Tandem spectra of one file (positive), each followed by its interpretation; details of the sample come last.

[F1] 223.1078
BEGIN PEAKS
223.1077 [100] (C11H15N2O3+ (precursor))
123.0558 [20] (C6H7N2O+)
180.1018 [5] (C10H14NO2+ (loss of HNCO))
176.0709 [3] (C10H10NO2+ (loss of CH5NO))
149.1078 [3] (C9H13N2+ (loss of C2H2O3))
205.0985 [2]
150.0902 [2]
195.1122 [2] (C10H15N2O2+ (loss of CO))
117.0576 [2] (C8H7N+•)
119.0444 [2] (C3H7N2O3+)
162.0895 [2]
178.1025 [2]
177.1013 [2]
137.0997 [2]
150.0371 [2]
151.0528 [2]
207.8851 [2]
195.0883 [1]
161.0206 [1]
162.0543 [1] (C9H8NO2+ (loss of C2H7NO))
124.0589 [1]
147.0688 [1]
END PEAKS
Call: Likely formula C11H14N2O3 ([M+H]+, ion C11H15N2O3+). Confidence 0.82. tR 2.5 min.

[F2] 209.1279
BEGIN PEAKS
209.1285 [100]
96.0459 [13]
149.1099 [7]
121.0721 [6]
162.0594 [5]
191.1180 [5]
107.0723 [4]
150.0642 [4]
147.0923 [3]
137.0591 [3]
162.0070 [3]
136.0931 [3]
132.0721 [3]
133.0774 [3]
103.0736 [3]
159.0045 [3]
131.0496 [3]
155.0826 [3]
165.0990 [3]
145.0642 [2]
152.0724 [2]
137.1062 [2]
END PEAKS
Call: Mass differences fit H2O to 191.1180. By mass alone: 147.0923 C9H11N2+. Formula: undetermined. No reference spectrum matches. tR 2.4 min.

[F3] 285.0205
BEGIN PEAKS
156.0118 [100] (C6H6NO2S+)
285.0185 [44] (C10H10ClN4O2S+ (precursor))
108.0449 [29] (C6H6NO+)
92.0495 [13] (C6H6N+)
158.0081 [4]
157.0090 [4]
130.0155 [4]
END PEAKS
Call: [M+H]+ of C10H9ClN4O2S, probably Sulfachloropyridazine, Nc1ccc(S(=O)(=O)Nc2ccc(Cl)nn2)cc1. Class: Benzene and substituted derivatives. Confidence 0.89. tR 3.0 min.
Ranked candidates for C10H9ClN4O2S [M+H]+: Sulfachloropyridazine, Nc1ccc(S(=O)(=O)Nc2ccc(Cl)nn2)cc1: 0.89; Sulfaclozine, Nc1ccc(S(=O)(=O)Nc2cncc(Cl)n2)cc1: 0.04; none of these: 0.07

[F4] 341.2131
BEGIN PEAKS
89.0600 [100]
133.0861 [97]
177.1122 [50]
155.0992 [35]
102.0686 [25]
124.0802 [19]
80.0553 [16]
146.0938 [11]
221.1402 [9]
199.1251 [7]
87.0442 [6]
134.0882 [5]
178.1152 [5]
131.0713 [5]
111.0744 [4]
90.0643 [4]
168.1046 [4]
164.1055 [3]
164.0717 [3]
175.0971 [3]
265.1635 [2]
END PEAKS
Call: By mass alone: 133.0861 C6H13O3+, 89.0600 C4H9O2+, 87.0442 C4H7O2+. Formula: undetermined. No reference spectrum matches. tR 3.3 min.

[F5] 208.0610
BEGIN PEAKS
162.0547 [100] (C9H8NO2+ (loss of CH2O2))
190.0503 [27] (C10H8NO3+ (loss of H2O))
208.0607 [21] (C10H10NO4+ (precursor))
163.0583 [10]
144.0469 [5]
134.0577 [5]
END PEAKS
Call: Tentative composition C10H10NO4+. A better scan would help confirm this. Confidence 0.68. tR 2.4 min.
Ranked candidates for C10H9NO4 [M+H]+: 2-(6-hydroxy-2-oxo-1,3-dihydroindol-3-yl)acetic acid, O=C(O)CC1C(=O)Nc2cc(O)ccc21: 0.11; 2-(5-hydroxy-2-oxo-1,3-dihydroindol-3-yl)acetic acid, O=C(O)CC1C(=O)Nc2ccc(O)cc21 (in silico): 0.04; none of these: 0.85

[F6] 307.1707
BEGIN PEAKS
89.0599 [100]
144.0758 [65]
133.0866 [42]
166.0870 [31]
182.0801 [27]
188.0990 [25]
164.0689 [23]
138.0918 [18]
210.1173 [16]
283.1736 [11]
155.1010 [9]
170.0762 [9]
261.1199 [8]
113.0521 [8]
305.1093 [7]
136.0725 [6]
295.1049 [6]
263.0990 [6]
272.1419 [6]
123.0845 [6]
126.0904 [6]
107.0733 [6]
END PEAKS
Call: By mass alone: 133.0866 C6H13O3+, 89.0599 C4H9O2+. Formula: undetermined. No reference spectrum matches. tR 3.1 min.

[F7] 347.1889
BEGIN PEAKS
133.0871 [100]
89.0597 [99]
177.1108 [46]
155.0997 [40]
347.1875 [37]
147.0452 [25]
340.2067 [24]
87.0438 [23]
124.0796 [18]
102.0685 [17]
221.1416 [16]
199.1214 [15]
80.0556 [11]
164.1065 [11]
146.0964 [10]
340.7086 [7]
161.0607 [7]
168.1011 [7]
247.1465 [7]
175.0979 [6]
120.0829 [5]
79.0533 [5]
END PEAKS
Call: By mass alone: 146.0964 C10H12N+, 89.0597 C4H9O2+, 87.0438 C4H7O2+. Formula: undetermined. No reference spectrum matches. tR 3.3 min.

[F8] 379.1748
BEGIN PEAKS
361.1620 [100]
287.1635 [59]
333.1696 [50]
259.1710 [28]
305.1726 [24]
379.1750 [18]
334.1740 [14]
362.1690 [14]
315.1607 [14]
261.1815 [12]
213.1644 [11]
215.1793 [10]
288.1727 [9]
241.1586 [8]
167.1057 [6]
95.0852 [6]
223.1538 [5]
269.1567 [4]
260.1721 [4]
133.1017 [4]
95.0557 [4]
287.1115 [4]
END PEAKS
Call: The ion is C20H27O7+. A better scan would help confirm this. tR 3.3 min.

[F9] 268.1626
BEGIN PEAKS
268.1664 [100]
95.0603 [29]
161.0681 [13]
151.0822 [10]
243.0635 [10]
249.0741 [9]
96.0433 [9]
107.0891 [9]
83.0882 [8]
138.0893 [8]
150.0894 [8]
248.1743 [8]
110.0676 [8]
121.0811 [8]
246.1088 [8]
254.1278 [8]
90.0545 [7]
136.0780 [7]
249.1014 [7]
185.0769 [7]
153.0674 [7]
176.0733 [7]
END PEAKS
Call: By mass alone: 90.0545 C3H8NO2+. Formula: undetermined. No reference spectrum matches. tR 2.4 min.

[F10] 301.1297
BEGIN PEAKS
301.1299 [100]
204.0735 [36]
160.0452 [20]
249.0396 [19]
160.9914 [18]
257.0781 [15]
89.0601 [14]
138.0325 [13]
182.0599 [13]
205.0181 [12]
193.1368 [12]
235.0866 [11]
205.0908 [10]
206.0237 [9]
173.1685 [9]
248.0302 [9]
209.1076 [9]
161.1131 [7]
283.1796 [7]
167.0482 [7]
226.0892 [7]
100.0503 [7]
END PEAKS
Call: By mass alone: 100.0503 C3H6N3O+, 89.0601 C4H9O2+. Formula: undetermined. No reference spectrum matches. tR 3.1 min.

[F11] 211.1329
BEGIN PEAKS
211.1319 [100] (C12H19O3+ (precursor))
133.1016 [51] (C10H13+ (loss of C2H6O3))
193.1226 [47] (C12H17O2+ (loss of H2O))
151.1090 [37]
147.1178 [18] (C11H15+ (loss of CH2O2 + H2O))
105.0698 [17] (C8H9+)
155.0702 [17] (C8H11O3+ (loss of C4H8))
152.1152 [11]
175.1145 [10]
137.0618 [9]
81.0700 [9] (C6H9+)
165.1360 [8]
109.0633 [7]
134.1066 [7]
194.1259 [6]
131.0854 [6] (C10H11+ (loss of C2H8O3))
121.0981 [5]
127.0748 [5] (C7H11O2+ (loss of C5H8O))
123.1175 [5] (C9H15+ (loss of C3H4O3))
117.0732 [5]
141.0533 [4]
135.1119 [4]
END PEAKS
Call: Likely formula C12H18O3 ([M+H]+, ion C12H19O3+). A better scan would help confirm this. Confidence 0.91. tR 2.9 min.
Ranked candidates for C12H18O3 [M+H]+: Jasmonic acid, CCC=CCC1C(=O)CCC1CC(=O)O: 0.29; Botryosphaerinone, CCC=CCC1CC(=O)CC1CC(=O)O: 0.03; none of these: 0.68

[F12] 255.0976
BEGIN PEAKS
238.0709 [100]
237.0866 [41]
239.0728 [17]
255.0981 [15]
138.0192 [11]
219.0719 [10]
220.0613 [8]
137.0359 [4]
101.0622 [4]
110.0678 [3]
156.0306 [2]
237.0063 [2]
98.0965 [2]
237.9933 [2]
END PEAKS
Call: Mass differences fit NH3 to 238.0709, H2O to 237.0866. Tentative formulas, best first: C11H15N2O5+ 0.98. If right, neutral C11H14N2O5, [M+H]+. Under C11H15N2O5+: fragment formulas: 238.0709 C11H12NO5+, 237.0866 C11H13N2O4+, 220.0613 C11H10NO4+, 138.0192 C6H4NO3+. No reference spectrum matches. tR 2.6 min.

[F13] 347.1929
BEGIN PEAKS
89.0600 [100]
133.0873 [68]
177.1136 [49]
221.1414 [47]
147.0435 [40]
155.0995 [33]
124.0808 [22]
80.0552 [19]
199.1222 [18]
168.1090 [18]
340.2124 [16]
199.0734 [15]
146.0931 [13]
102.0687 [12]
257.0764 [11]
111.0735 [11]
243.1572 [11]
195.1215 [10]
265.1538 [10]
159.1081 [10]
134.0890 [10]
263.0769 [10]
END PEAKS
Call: By mass alone: 89.0600 C4H9O2+. Formula: undetermined. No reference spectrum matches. tR 3.3 min.

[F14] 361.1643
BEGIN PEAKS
287.1641 [100] (C18H23O3+ (loss of C2H2O3))
315.1591 [77] (C19H23O4+ (loss of CH2O2))
269.1539 [60] (C18H21O2+ (loss of C2H4O4))
241.1575 [30]
229.1225 [27] (C15H17O2+)
183.1183 [26]
289.1804 [20] (C18H25O3+ (loss of C2O3))
288.1746 [17]
243.1716 [16]
185.1357 [15]
197.1372 [13]
241.1207 [13]
271.1662 [12]
361.1692 [12] (C20H25O6+ (precursor))
316.1612 [11]
270.1576 [10]
299.1733 [10]
181.1003 [9]
223.1511 [8]
231.1391 [8] (C15H19O2+)
213.1269 [8] (C15H17O+)
251.1479 [8]
END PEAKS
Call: Likely formula C20H24O6 ([M+H]+, ion C20H25O6+). Class: Prenol lipids. Confidence 0.78. tR 3.1 min.

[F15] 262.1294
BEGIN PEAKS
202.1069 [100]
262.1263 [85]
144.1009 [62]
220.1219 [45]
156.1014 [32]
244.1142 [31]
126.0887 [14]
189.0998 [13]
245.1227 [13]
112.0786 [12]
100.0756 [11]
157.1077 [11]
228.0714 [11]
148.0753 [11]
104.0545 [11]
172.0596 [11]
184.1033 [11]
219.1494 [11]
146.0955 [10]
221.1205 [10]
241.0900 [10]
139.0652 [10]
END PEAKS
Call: Mass differences fit C6H10O5 to 100.0756. By mass alone: 100.0756 C5H10NO+. Formula: undetermined. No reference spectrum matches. tR 2.4 min.

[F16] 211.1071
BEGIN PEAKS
211.1077 [100] (C10H15N2O3+ (precursor))
150.0911 [83] (C9H12NO+ (loss of CH3NO2))
168.1037 [30]
176.0712 [23] (C10H10NO2+ (loss of H2O + NH3))
194.0816 [14] (C10H12NO3+ (loss of NH3))
193.0973 [10] (C10H13N2O2+ (loss of H2O))
142.0469 [7]
167.0663 [6]
196.0679 [6]
101.0583 [5]
156.0462 [5]
84.0827 [4]
97.0637 [4]
120.0801 [4] (C8H10N+ (loss of C2H5NO3))
151.0919 [4]
112.0103 [4]
122.0972 [4] (C8H12N+ (loss of C2H3NO3))
83.0494 [4] (C5H7O+)
147.1160 [4]
168.0662 [4] (C8H10NO3+ (loss of C2H5N))
193.0661 [4]
143.0535 [4]
END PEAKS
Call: Tentative composition C10H15N2O3+. A better scan would help confirm this. Confidence 0.86. tR 2.5 min.
Ranked candidates for C10H14N2O3 [M+H]+: NCCCCn1c(C=O)ccc1C(=O)O (in silico): 0.14; none of these: 0.86

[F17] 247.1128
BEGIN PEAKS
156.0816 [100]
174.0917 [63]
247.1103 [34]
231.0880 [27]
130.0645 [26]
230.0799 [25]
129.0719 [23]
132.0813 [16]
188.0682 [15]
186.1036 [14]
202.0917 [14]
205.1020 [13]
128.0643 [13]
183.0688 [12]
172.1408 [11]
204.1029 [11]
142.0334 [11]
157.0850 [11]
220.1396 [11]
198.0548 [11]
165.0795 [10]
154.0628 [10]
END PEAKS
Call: Mass differences fit C2H2O to 205.1020, CH3NO to 202.0917. Formula: undetermined. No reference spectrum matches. tR 2.4 min.

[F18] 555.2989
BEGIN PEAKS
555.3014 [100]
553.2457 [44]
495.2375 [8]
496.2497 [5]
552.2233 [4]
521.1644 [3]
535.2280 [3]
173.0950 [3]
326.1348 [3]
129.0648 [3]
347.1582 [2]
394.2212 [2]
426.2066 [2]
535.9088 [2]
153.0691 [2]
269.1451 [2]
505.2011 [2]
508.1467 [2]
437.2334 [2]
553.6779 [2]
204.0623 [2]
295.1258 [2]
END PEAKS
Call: Tentative composition C23H48NaO13+. This ion alone may not settle the call. tR 3.0 min.

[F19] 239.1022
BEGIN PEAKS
222.0755 [100] (C11H12NO4+ (loss of NH3))
221.1286 [30]
222.1251 [15]
196.0456 [12]
134.0826 [10]
176.1265 [10]
220.0672 [10]
121.0625 [8]
186.1251 [8]
99.0984 [8]
134.1003 [8]
236.9686 [8]
212.0797 [7]
89.0595 [6] (C4H9O2+)
147.0906 [6]
117.0554 [6] (C5H9O3+)
199.0502 [6]
213.1259 [6]
214.0833 [6]
101.0580 [6]
130.0933 [6]
204.9987 [5]
END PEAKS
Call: Tentative composition C11H15N2O4+. Confidence 0.58. tR 2.6 min.

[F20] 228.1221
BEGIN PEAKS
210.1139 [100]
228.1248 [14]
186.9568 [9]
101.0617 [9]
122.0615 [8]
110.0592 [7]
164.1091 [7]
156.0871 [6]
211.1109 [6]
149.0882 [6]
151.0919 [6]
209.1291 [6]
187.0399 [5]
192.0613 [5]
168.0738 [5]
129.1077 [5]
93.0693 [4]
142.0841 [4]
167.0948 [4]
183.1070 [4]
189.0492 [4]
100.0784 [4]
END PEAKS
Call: Tentative composition C11H18NO4+. A better scan would help confirm this. tR 2.4 min.

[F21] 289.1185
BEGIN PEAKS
216.1019 [100] (C13H14NO2+ (loss of C2H3NO2))
170.0972 [76] (C12H12N+)
289.1194 [46] (C15H17N2O4+ (precursor))
272.0932 [31]
157.0978 [25] (C7H13N2O2+)
180.0801 [21] (C13H10N+)
287.1446 [15]
129.1019 [14]
168.0827 [13]
217.1031 [11]
181.0840 [11]
215.0916 [9]
198.0870 [9]
188.0688 [9]
208.0768 [8] (C14H10NO+ (loss of CH7NO3))
171.0979 [8]
182.0949 [7]
214.0859 [7] (C13H12NO2+ (loss of C2H5NO2))
131.0702 [6] (C6H11O3+)
155.0804 [6]
156.0851 [6]
235.1375 [6]
END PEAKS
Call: Likely formula C15H16N2O4 ([M+H]+, ion C15H17N2O4+). Confidence 0.82. tR 2.7 min.
Ranked candidates for C15H16N2O4 [M+H]+: O=C(O)CCC1NC(C(=O)O)Cc2c1[nH]c1ccccc21: 0.21; none of these: 0.79

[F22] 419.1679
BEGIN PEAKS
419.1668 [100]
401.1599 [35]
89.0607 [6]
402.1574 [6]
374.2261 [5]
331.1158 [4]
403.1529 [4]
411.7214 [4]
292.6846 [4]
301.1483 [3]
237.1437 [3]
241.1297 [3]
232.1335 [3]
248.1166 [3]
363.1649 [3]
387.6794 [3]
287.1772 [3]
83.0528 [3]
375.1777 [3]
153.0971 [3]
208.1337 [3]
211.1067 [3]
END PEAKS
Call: Tentative composition C20H28NaO8+. tR 3.3 min.

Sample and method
Source: Homo sapiens
Instrument: maXis impact HD
Material: stool (fecal swab)
Extract: 90% ethanol-water
Method: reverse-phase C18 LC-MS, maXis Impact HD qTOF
Study: American Gut Phase 1 - Metabolomics
Tags: human, stool, fecal, metabolome
